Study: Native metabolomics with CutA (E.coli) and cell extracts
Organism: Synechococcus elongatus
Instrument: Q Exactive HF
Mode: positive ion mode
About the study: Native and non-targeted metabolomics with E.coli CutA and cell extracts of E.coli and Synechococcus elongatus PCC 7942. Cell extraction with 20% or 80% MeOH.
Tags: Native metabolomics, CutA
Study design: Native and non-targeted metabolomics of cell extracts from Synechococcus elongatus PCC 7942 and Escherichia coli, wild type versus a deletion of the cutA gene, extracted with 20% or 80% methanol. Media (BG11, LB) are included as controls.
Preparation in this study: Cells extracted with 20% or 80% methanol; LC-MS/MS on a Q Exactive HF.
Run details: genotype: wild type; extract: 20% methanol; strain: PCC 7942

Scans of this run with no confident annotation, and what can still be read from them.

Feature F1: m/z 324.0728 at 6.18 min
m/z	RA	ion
280.0829	100	C14H10N5O2+ (CO2 lost)
235.0615	35	C13H7N4O+ (C2H3NO3 lost)
209.0821	26	C12H9N4+
306.0627	14	C15H8N5O3+ (H2O lost)
207.0660	11	C12H7N4+
263.0566	7
237.0764	5
225.0670	4	C13H9N2O2+ (C2HN3O2 lost)
220.0516	3
167.0603	3
303.3301	2
155.0611	2
310.0025	2
-> C15H10N5O4+; most likely C15H9N5O4 as [M+H]+. No structure assigned.

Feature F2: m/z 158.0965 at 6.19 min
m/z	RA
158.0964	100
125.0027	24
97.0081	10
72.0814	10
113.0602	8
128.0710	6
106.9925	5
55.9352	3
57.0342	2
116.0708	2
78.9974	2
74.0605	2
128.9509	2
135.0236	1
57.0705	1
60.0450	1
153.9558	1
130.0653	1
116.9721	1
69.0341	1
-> No confident match or formula.

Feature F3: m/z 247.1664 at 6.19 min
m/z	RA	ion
124.0871	100	C6H10N3+
72.0814	59	C4H10N+
118.0865	30
84.0450	30
184.0972	16
130.0500	10
219.0596	10
230.1015	6
144.0441	6
156.1011	4
55.0548	3
189.1134	3
148.0873	3
166.9856	2
165.1133	2
-> Ion formula probably C12H19N6+. The call may need more than this one scan.
